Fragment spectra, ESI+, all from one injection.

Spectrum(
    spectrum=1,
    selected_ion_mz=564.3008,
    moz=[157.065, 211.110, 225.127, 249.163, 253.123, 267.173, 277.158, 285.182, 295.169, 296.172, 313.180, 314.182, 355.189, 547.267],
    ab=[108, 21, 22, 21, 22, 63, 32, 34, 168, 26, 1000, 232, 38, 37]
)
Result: Ion formula probably C33H42NO7+. (p = 0.61). RT 6.2 min.
Peaks:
  157.065 C11H9O+
  267.173 C19H23O+

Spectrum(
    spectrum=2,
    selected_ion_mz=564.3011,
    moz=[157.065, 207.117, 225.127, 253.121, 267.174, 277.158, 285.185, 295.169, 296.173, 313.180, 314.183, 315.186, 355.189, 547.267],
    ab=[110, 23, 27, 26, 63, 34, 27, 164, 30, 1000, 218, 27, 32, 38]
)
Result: Ion formula probably C33H42NO7+. (p = 0.61). RT 6.3 min.
Peaks:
  157.065 C11H9O+
  267.174 C19H23O+

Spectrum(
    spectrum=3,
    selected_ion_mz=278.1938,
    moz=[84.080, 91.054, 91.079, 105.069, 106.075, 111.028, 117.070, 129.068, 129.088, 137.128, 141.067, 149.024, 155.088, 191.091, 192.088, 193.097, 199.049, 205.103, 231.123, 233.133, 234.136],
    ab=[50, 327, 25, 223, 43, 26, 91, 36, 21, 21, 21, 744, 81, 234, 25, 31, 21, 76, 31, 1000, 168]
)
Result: Candidate ion formulas, none certain: C17H28NS+ (64% of fragment height). Top candidate: [M+H]+ of C17H27NS. If C17H28NS+: fragment formulas: 233.133 C15H21S+, 205.103 C13H17S+, 155.088 C9H15S+, 117.070 C9H9+, 105.069 C8H9+, 91.054 C7H7+, 84.080 C5H10N+. RT 6.3 min.

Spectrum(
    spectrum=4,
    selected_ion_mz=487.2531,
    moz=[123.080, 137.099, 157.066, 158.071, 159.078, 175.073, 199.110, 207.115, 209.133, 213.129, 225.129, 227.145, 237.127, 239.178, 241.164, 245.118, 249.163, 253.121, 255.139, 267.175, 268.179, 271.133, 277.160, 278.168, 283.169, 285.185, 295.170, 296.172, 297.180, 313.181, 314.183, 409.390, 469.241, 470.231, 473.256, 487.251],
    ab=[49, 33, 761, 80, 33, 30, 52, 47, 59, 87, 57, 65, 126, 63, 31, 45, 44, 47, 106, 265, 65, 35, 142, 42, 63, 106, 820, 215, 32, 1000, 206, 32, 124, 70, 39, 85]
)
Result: Losses from the precursor: H2O to 469.241. Candidate ion formulas, none certain: C25H35N4O6+ (97% of fragment height). RT 6.3 min.

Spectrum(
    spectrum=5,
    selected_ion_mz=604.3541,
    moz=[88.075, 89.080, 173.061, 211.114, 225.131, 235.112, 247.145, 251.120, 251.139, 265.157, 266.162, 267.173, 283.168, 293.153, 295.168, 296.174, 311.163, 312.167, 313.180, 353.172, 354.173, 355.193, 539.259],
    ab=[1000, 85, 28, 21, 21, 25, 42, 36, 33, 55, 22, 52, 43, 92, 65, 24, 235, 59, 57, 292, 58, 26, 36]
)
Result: Low-mass fragments fit 88.075 C4H10NO+. Candidate ion formulas, none certain: C30H56NO7P2+ (92% of fragment height). RT 6.5 min.

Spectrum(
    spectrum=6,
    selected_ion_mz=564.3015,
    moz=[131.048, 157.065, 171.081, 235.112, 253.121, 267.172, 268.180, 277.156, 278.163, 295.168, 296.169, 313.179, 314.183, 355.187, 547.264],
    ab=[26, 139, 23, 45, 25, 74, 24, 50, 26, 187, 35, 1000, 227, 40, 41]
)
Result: Ion formula probably C33H42NO7+. (p = 0.61). RT 6.5 min.
Peaks:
  157.065 C11H9O+
  235.112 C17H15O+
  267.172 C19H23O+
  277.156 C20H21O+
  355.187 C22H27O4+
  547.264 C33H39O7+ (loss of NH3)

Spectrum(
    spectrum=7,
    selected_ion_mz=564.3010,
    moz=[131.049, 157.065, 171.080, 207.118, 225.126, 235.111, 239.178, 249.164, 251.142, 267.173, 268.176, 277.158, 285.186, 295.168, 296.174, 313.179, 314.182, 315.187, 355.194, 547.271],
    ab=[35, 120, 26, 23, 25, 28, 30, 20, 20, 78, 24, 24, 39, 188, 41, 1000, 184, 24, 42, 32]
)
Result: Ion formula probably C33H42NO7+. (p = 0.61). RT 6.5 min.
Peaks:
  157.065 C11H9O+
  267.173 C19H23O+

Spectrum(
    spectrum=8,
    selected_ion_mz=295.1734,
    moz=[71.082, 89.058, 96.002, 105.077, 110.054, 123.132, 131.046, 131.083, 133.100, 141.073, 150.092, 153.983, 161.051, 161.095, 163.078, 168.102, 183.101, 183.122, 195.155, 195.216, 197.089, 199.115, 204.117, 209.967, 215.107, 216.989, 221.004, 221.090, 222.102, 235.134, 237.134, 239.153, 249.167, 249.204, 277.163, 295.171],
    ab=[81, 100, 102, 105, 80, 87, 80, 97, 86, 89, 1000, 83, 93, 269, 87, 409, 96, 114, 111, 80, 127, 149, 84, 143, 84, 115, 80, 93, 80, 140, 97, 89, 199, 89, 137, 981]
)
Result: Ion formula probably C13H27O7+. May be an in-source fragment. Some main peaks are unassigned, so the spectrum may be mixed. RT 6.5 min.

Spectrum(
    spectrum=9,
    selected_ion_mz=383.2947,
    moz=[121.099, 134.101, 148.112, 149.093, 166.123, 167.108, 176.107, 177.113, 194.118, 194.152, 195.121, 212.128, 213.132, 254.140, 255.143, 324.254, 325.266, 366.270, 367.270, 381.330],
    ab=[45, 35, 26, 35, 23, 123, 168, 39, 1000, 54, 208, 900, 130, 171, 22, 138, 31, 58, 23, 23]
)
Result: Ion formula probably C21H39N2O4+. (p = 0.78). RT 6.6 min.
Peaks:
  121.099 C4H13N2O2+
  167.108 C10H15O2+
  176.107 C11H14NO+
  194.118 C11H16NO2+
  194.152 C12H20NO+
  212.128 C11H18NO3+
  254.140 C13H20NO4+
  324.254 C19H34NO3+ (loss of C2H5NO)

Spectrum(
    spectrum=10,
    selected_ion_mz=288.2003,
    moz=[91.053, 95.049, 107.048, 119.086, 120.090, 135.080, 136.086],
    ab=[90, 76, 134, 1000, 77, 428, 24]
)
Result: Candidate ion formulas, none certain: C15H30NO2S+ (76% of fragment height). RT 6.6 min.

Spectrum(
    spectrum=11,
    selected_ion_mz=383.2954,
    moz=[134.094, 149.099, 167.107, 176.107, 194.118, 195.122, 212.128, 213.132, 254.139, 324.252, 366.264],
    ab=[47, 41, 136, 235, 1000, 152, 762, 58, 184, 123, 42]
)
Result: Ion formula probably C21H39N2O4+. (p = 0.78). RT 6.6 min.
Peaks:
  167.107 C10H15O2+
  176.107 C11H14NO+
  194.118 C11H16NO2+
  212.128 C11H18NO3+
  254.139 C13H20NO4+
  324.252 C19H34NO3+ (loss of C2H5NO)
  366.264 C21H36NO4+ (loss of NH3)

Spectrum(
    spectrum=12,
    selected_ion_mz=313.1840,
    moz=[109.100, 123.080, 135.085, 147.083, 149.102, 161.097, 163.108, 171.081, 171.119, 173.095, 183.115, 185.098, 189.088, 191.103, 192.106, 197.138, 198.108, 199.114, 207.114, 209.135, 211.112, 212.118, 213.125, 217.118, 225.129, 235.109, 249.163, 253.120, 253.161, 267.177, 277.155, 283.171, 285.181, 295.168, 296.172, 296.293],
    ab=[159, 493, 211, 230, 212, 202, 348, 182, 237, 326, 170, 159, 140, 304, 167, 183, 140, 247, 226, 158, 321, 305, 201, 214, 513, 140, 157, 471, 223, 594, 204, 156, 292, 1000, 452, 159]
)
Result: Ion formula probably C20H25O3+. (p = 0.74). RT 6.6 min.
Peaks:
  109.100 C8H13+
  123.080 C8H11O+
  161.097 C11H13O+
  171.081 C12H11O+
  173.095 C12H13O+
  183.115 C14H15+
  199.114 C14H15O+
  207.114 C16H15+
  211.112 C15H15O+
  213.125 C15H17O+
  225.129 C16H17O+ (loss of C4H8O2)
  235.109 C17H15O+ (loss of C3H10O2)
  249.163 C19H21+ (loss of CH2O2 + H2O)
  253.120 C17H17O2+ (loss of C3H8O)
  267.177 C19H23O+ (loss of CH2O2)
  277.155 C20H21O+ (loss of 2 H2O)
  283.171 C19H23O2+ (loss of CH2O)
  285.181 C19H25O2+ (loss of CO)

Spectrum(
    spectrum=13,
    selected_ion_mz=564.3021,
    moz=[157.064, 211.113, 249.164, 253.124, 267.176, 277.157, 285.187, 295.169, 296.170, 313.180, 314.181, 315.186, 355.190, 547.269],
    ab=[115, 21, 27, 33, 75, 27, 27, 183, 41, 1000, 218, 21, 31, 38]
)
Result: Ion formula probably C33H42NO7+. (p = 0.61). RT 6.7 min.
Peaks:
  157.064 C11H9O+
  267.176 C19H23O+

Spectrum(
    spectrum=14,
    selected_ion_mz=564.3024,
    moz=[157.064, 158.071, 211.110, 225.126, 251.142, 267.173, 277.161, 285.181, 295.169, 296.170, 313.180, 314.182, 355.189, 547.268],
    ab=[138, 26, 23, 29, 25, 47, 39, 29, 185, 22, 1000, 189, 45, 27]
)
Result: Ion formula probably C33H42NO7+. (p = 0.61). RT 6.8 min.
Peaks:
  157.064 C11H9O+
  267.173 C19H23O+
  355.189 C22H27O4+

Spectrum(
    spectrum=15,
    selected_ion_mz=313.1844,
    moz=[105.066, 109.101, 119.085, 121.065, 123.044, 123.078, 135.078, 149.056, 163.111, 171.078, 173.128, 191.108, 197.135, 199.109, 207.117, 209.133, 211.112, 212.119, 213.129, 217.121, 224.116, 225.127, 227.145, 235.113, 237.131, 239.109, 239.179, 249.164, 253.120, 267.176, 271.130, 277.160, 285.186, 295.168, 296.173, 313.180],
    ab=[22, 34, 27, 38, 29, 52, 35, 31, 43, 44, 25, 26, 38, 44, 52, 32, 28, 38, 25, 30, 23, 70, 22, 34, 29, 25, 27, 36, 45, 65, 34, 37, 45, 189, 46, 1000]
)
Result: Ion formula probably C20H25O3+. (p = 0.74). RT 6.8 min.
Peaks:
  109.101 C8H13+
  119.085 C9H11+
  121.065 C8H9O+
  123.044 C7H7O2+
  123.078 C8H11O+
  163.111 C11H15O+
  191.108 C12H15O2+
  199.109 C14H15O+
  207.117 C16H15+
  209.133 C16H17+
  211.112 C15H15O+
  213.129 C15H17O+
  217.121 C14H17O2+ (loss of C6H8O)
  225.127 C16H17O+ (loss of C4H8O2)
  227.145 C16H19O+ (loss of C4H6O2)
  235.113 C17H15O+ (loss of C3H10O2)
  239.179 C18H23+ (loss of C2H2O3)
  249.164 C19H21+ (loss of CH2O2 + H2O)
  253.120 C17H17O2+ (loss of C3H8O)
  267.176 C19H23O+ (loss of CH2O2)
  271.130 C17H19O3+ (loss of C3H6)
  277.160 C20H21O+ (loss of 2 H2O)
  285.186 C19H25O2+ (loss of CO)

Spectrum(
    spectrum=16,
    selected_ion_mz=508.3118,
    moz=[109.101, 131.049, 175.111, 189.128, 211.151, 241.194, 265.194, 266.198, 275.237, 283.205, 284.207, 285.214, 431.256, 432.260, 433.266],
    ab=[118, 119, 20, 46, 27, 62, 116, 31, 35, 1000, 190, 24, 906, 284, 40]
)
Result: Ion formula probably C28H46NO5S+. (p = 0.79). RT 6.8 min.
Peaks:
  109.101 C8H13+
  131.049 C9H7O+
  241.194 C18H25+
  265.194 C20H25+
  431.256 C26H39O3S+ (loss of C2H7NO2)

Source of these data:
Sample origin: Euphorbia abdelkuri
Instrument: Maxis II q-TOF
Preparation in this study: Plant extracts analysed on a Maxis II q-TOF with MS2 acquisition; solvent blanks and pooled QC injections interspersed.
Title: Various plant parts
